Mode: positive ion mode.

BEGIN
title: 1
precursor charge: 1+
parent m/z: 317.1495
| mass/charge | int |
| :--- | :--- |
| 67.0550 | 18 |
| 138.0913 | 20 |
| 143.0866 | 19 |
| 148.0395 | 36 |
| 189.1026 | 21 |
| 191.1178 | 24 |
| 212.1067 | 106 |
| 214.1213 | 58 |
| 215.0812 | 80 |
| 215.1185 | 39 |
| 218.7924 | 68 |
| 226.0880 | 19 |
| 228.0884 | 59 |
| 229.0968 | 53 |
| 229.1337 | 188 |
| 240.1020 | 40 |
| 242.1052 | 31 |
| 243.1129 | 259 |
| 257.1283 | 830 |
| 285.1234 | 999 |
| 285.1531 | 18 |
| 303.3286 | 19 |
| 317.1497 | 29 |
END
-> Ion C17H21N2O4+, likely [M+H]+ of C17H20N2O4; structure open. Elutes at 8.0 min.
Peak formulas, by exact mass: m/z 317.1497 C17H21N2O4+ (precursor); m/z 285.1234 C16H17N2O3+; m/z 243.1129 C14H15N2O2+; m/z 240.1020 C15H14NO2+; m/z 229.1337 C14H17N2O+; m/z 215.0812 C12H11N2O2+; m/z 212.1067 C14H14NO+

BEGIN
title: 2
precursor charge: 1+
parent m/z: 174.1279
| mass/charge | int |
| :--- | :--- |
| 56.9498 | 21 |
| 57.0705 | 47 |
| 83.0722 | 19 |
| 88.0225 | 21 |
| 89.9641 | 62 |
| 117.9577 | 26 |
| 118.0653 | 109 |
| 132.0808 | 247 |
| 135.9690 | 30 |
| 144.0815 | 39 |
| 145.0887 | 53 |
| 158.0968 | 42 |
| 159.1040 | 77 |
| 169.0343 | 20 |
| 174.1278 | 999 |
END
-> Tentatively 2,2,4-Trimethyl-1,2-dihydroquinoline, CC1=CC(C)(C)Nc2ccccc21 (C12H15N, [M+H]+). Elutes at 5.5 min.
Peak formulas, by exact mass: m/z 174.1278 C12H16N+ (precursor); m/z 159.1040 C11H13N+•; m/z 158.0968 C11H12N+; m/z 145.0887 C10H11N+•; m/z 144.0815 C10H10N+; m/z 132.0808 C9H10N+; m/z 118.0653 C8H8N+; m/z 57.0705 C4H9+
Possible structures for C12H15N [M+H]+ (probability): 2,2,4-Trimethyl-1,2-dihydroquinoline, CC1=CC(C)(C)Nc2ccccc21, p=63%; 3-tert-butyl-1H-indole, CC(C)(C)c1c[nH]c2ccccc12, p=6%; 2-tert-butyl-3H-indole, CC(C)(C)C1=Nc2ccccc2C1, p=4%; other, p=27%

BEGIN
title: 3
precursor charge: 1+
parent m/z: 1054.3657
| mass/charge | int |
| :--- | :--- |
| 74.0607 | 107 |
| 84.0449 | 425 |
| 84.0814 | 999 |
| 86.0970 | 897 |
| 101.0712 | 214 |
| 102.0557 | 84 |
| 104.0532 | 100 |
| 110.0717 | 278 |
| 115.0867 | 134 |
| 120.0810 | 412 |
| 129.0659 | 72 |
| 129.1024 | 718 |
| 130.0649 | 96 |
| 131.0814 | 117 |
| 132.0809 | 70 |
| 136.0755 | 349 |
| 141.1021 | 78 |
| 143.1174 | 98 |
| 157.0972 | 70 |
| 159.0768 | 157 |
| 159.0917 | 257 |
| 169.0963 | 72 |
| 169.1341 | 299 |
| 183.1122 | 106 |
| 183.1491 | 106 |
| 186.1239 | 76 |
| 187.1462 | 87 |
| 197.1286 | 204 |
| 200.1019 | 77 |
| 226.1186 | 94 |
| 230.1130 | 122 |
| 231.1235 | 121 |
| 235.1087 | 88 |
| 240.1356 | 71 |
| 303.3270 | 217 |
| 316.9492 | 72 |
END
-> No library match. No formula scored well. Low-mass fragments fit 169.1341 C9H17N2O+, 159.0768 C6H11N2O3+, 157.0972 C7H13N2O2+, 132.0809 C9H10N+, 129.1024 C6H13N2O+, 129.0659 C5H9N2O2+, 120.0810 C8H10N+, 115.0867 C5H11N2O+, 110.0717 C5H8N3+, 102.0557 C4H8NO2+, 101.0712 C4H9N2O+, 86.0970 C5H12N+, 84.0814 C5H10N+, 84.0449 C4H6NO+, 74.0607 C3H8NO+. Elutes at 8.7 min.

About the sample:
Organism: Nostoc sp. PCC 7120
Instrument: Q Exactive HF
Study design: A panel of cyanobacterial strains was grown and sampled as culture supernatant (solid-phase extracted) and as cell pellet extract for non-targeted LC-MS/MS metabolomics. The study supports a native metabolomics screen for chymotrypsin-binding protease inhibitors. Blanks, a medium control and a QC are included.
Extract: methanol-water (4:1)
Material: cell pellet
Method: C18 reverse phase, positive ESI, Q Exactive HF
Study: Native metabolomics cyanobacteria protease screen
